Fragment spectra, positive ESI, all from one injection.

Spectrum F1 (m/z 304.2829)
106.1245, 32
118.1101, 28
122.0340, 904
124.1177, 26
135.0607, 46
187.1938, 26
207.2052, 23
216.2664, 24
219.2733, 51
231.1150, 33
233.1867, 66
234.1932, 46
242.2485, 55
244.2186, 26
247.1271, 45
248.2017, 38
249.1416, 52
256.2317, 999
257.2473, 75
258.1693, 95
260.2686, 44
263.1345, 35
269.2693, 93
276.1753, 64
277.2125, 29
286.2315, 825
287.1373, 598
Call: Best ion formula, uncertain: C17H38NO3+. Some main peaks are unassigned, so the spectrum may be mixed. It comes off at 21.5 min.

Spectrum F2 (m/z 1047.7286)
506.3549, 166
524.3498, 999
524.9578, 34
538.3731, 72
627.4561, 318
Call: Ion formula C52H109N2O14P2+; adduct and structure open. A better scan would help confirm this. Some main peaks are unassigned, so the spectrum may be mixed. It comes off at 21.5 min.

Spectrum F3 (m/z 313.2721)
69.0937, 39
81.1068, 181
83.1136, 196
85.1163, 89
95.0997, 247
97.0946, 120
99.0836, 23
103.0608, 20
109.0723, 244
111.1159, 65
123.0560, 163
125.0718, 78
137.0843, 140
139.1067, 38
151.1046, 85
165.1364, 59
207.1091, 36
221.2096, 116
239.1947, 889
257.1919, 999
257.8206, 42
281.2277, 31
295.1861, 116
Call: Ion formula C19H37O3+; adduct and structure open. A better scan would help confirm this. Some main peaks are unassigned, so the spectrum may be mixed. It comes off at 21.7 min.

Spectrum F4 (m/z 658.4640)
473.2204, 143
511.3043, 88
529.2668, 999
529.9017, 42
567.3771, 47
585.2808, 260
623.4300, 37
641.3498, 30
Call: Ion formula C39H64NO7+; adduct and structure open. A better scan would help confirm this. Some main peaks are unassigned, so the spectrum may be mixed. It comes off at 21.8 min.

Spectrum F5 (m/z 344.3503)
270.2779, 147 C17H36NO+ (loss of C4H10O)
288.2883, 999 C17H38NO2+ (loss of C4H8)
344.3505, 683 precursor
Call: Best ion formula, uncertain: C21H46NO2+. It comes off at 21.9 min.

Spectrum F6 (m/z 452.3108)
155.0095, 36
280.2983, 999 C19H38N+ (loss of C3H9O6P)
298.3090, 439 C19H40NO+ (loss of C3H7O5P)
378.2746, 108 C19H41NO4P+ (loss of C3H6O2)
434.3005, 186 C22H45NO5P+ (loss of H2O)
452.3137, 123 precursor
Call: A weak lead: LPE O-17:1, C22H46NO6P, [M+H]+. A better scan would help confirm this. It comes off at 21.9 min.

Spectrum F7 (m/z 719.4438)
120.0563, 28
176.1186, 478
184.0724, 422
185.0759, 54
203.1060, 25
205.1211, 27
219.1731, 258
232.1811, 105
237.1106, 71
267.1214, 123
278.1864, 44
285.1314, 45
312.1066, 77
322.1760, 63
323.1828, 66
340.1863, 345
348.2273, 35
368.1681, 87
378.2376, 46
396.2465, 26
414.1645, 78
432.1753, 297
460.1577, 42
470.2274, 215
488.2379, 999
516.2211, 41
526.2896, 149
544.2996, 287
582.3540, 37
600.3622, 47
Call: Candidate ion formulas, none certain: C39H63N2O10+, score 0.16. It comes off at 21.9 min.

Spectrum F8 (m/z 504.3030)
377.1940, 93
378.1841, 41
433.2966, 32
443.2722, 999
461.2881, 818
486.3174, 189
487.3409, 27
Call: Ion formula C23H48NNaO7P+; adduct and structure open. A better scan would help confirm this. Some main peaks are unassigned, so the spectrum may be mixed. It comes off at 22.0 min.

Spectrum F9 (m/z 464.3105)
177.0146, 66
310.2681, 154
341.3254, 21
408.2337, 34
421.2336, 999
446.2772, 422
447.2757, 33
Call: Ion formula C23H47NO6P+; adduct and structure open. A better scan would help confirm this. Some main peaks are unassigned, so the spectrum may be mixed. It comes off at 22.0 min.

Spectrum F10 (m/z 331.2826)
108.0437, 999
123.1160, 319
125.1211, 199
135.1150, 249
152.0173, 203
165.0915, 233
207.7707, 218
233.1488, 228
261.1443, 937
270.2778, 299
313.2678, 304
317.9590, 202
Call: Best ion formula, uncertain: C19H39O4+. A better scan would help confirm this. It comes off at 22.2 min.

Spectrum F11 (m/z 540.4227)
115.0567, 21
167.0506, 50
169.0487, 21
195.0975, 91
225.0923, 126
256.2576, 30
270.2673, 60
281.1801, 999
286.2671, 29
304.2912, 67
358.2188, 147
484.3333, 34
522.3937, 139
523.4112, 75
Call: Best ion formula, uncertain: C31H58NO6+. A better scan would help confirm this. It comes off at 22.2 min.

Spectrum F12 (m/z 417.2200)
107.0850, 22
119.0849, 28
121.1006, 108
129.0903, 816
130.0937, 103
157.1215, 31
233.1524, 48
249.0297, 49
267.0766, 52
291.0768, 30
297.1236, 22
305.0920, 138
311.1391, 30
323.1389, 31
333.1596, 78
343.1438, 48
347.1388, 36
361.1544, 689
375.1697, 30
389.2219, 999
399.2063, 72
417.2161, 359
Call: Fragments with one fitting formula: 129.0903 C7H13O2+, 121.1006 C9H13+. It comes off at 22.2 min.

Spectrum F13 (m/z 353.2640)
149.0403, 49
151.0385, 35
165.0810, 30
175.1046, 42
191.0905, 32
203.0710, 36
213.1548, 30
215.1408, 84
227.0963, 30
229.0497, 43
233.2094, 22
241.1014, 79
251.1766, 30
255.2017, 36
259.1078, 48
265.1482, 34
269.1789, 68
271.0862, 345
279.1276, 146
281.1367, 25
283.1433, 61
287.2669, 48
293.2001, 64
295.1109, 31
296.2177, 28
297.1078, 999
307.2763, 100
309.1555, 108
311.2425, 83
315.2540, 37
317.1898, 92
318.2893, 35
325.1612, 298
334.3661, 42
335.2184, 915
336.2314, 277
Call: Best ion formula, uncertain: C19H38NaO4+. Another ion of the same compound would help confirm this. Some main peaks are unassigned, so the spectrum may be mixed. It comes off at 22.2 min.

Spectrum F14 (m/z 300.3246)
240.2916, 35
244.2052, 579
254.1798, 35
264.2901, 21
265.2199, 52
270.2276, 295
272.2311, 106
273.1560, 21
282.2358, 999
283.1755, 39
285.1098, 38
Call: Ion formula C19H42NO+; adduct and structure open. A better scan would help confirm this. Some main peaks are unassigned, so the spectrum may be mixed. It comes off at 22.2 min.

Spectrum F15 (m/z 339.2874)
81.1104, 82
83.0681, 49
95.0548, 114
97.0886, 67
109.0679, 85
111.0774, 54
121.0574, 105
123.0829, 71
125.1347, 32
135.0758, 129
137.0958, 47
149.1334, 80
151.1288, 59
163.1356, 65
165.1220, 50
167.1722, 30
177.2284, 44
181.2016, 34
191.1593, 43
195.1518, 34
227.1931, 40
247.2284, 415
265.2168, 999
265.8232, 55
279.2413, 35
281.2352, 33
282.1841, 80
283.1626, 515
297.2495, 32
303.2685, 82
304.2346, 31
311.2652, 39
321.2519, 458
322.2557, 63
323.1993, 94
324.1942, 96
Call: Best ion formula, uncertain: C21H39O3+. A better scan would help confirm this. It comes off at 22.4 min.

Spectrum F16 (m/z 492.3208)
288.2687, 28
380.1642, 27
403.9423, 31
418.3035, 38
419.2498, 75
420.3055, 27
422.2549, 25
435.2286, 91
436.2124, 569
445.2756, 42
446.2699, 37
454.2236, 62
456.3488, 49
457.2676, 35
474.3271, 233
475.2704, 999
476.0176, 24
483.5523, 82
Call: Best ion formula, uncertain: C28H47NO4P+. Another ion of the same compound would help confirm this. Some main peaks are unassigned, so the spectrum may be mixed. It comes off at 22.4 min.

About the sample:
Organism or sample type: Homo sapiens
Acquired on: LTQ Orbitrap Velos
Preparation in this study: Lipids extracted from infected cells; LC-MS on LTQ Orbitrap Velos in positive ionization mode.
Run details: strain: 2B4; treatment: icSARS-CoV delta ORF6 mutant infection; time: 0 h post-infection; material: cells; method: lipidomics, positive ionization, LTQ Orbitrap Velos; dose: MOI 5
Data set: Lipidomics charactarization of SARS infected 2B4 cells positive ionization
Keywords: proteomics
Repository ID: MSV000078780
